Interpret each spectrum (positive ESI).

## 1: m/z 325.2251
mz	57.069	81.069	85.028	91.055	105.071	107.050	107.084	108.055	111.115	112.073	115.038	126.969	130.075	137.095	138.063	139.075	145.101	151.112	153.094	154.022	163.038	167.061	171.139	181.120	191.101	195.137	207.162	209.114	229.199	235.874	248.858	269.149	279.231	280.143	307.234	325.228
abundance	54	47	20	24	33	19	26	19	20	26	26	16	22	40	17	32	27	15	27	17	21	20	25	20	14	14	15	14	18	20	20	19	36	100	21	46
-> By mass alone: 151.112 C10H15O+, 145.101 C11H13+, 115.038 C5H7O3+, 107.050 C7H7O+, 91.055 C7H7+, 85.028 C4H5O2+, 57.069 C4H9+.

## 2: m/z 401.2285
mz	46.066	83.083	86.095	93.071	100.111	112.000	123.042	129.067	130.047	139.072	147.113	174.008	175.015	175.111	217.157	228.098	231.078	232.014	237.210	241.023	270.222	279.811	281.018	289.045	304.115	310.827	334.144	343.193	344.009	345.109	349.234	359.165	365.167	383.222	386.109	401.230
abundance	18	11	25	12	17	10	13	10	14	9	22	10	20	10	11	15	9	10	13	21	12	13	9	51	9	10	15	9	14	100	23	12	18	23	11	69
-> By mass alone: 100.111 C6H14N+, 93.071 C7H9+, 46.066 C2H8N+.

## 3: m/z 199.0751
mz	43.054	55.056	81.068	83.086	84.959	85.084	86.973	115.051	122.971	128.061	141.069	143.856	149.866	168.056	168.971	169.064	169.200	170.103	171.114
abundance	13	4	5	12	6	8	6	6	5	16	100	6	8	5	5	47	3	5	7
ann	-	-	-	-	-	-	-	-	-	C10H8+•	C11H9+ loss of C2H2O2	-	-	-	-	C12H9O+ loss of CH2O	-	-	-
-> C13H11O2+; most likely C13H10O2 as [M+H]+. No structure assigned. Confidence 0.81.
Candidates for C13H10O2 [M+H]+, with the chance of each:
  0.29 3-(2-Furanyl)-2-phenyl-2-propenal, O=CC(=Cc1ccco1)c1ccccc1
  0.06 5-phenyl-1,3-benzodioxole, c1ccc(-c2ccc3c(c2)OCO3)cc1
  0.05 1,4a-dihydrobenzo[c]chromen-2-one, O=C1C=CC2OC=c3ccccc3=C2C1
  0.60 not listed

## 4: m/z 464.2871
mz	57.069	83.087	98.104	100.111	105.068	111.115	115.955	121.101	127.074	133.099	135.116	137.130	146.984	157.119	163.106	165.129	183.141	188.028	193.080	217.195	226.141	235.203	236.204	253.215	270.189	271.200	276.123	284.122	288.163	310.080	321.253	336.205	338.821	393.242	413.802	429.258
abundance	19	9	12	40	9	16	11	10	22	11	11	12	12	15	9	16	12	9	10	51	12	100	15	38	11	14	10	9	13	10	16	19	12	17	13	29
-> By mass alone: 163.106 C6H15N2O3+, 121.101 C9H13+, 100.111 C6H14N+, 57.069 C4H9+.

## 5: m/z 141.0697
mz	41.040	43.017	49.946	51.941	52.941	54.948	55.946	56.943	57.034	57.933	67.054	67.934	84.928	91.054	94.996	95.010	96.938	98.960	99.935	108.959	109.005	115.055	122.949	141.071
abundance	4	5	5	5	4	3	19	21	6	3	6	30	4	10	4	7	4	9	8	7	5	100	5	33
ann	-	-	-	-	-	-	-	-	-	-	-	-	-	C7H7+ loss of C4H2	-	-	-	-	-	-	-	C9H7+ loss of C2H2	-	precursor
-> Tentative composition C11H9+. Confidence 0.88.
Candidates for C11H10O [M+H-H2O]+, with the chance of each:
  0.18 1-naphthalenemethanol, OCc1cccc2ccccc12
  0.09 2-naphthalenemethanol, OCc1ccc2ccccc2c1
  0.73 not listed

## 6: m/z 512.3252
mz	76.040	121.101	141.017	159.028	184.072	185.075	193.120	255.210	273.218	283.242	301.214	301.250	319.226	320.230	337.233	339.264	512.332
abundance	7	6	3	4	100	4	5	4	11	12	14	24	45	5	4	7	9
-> By mass alone: 121.101 C9H13+, 76.040 C2H6NO2+.

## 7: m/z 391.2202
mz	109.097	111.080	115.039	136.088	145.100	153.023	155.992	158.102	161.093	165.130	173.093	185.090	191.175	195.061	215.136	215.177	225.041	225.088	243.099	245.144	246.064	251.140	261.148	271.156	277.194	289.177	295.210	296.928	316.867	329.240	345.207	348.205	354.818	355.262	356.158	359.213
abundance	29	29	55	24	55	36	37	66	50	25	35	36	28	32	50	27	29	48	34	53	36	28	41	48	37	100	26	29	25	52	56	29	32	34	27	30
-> By mass alone: 145.100 C11H13+, 115.039 C5H7O3+.

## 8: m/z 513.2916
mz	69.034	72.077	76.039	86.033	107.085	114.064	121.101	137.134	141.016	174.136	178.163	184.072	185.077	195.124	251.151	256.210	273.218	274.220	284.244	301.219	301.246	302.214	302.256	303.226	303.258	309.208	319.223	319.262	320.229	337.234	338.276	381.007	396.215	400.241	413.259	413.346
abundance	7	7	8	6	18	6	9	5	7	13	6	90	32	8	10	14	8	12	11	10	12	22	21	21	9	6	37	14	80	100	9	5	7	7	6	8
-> By mass alone: 121.101 C9H13+, 107.085 C8H11+, 76.039 C2H6NO2+.

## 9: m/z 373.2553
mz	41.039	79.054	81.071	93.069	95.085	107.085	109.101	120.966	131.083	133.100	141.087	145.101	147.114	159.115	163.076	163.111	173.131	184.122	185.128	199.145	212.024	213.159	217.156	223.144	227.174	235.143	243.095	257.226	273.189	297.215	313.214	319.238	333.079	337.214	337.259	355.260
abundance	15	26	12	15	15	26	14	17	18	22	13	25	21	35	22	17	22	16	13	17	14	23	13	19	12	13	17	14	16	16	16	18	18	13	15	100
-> By mass alone: 145.101 C11H13+, 109.101 C8H13+, 107.085 C8H11+, 95.085 C7H11+, 79.054 C6H7+, 41.039 C3H5+.

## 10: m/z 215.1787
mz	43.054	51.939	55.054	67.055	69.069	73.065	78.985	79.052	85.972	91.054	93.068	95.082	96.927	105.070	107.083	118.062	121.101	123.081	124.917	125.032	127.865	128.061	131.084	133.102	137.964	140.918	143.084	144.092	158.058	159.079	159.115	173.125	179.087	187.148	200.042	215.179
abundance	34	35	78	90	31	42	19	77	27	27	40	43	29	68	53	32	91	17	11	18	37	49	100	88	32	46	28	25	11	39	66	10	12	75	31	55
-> Tentative composition C16H23+.

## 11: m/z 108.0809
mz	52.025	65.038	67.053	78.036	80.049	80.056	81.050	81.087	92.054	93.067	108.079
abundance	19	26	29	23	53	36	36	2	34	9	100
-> The ion is C7H10N+.

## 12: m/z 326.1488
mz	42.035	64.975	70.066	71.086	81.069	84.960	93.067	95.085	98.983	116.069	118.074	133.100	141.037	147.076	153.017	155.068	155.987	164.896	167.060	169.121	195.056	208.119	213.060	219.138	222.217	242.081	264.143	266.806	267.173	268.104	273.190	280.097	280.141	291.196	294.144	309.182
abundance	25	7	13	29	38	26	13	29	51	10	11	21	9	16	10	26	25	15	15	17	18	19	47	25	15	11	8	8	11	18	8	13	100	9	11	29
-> Neutral losses: CH2O2 to 280.141. By mass alone: 71.086 C5H11+, 70.066 C4H8N+.

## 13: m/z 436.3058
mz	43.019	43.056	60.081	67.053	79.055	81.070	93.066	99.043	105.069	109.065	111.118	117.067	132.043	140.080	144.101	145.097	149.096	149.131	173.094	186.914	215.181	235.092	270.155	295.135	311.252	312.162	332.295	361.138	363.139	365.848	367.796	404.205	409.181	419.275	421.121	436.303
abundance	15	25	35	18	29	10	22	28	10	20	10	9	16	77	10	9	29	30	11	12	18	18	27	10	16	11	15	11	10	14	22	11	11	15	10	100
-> Tentative composition C25H42NO5+.

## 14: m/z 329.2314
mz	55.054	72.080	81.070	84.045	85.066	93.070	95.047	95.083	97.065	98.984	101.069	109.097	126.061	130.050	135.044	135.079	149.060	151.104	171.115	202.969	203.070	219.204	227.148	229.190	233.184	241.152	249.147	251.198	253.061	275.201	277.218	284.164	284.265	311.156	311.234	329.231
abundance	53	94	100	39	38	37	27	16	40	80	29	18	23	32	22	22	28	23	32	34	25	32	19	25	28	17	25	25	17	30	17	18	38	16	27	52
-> Neutral losses: 3 H2O to 275.201. By mass alone: 97.065 C6H9O+, 93.070 C7H9+, 84.045 C4H6NO+, 81.070 C6H9+, 72.080 C4H10N+, 55.054 C4H7+.

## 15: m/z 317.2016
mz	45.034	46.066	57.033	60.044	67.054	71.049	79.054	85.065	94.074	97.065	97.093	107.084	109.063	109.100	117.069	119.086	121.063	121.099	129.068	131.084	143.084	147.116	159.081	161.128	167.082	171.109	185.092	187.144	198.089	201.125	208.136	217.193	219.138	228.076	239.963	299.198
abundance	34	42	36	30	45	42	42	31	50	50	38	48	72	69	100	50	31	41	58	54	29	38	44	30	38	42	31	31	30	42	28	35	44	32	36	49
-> By mass alone: 147.116 C11H15+, 119.086 C9H11+, 67.054 C5H7+, 60.044 C2H6NO+, 57.033 C3H5O+, 46.066 C2H8N+, 45.034 C2H5O+.

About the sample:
Source: Homo sapiens
Mass spectrometer: 6545 Q-TOF LC/MS
Project: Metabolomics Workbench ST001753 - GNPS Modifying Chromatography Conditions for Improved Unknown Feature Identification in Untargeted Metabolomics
Tags: GNPS
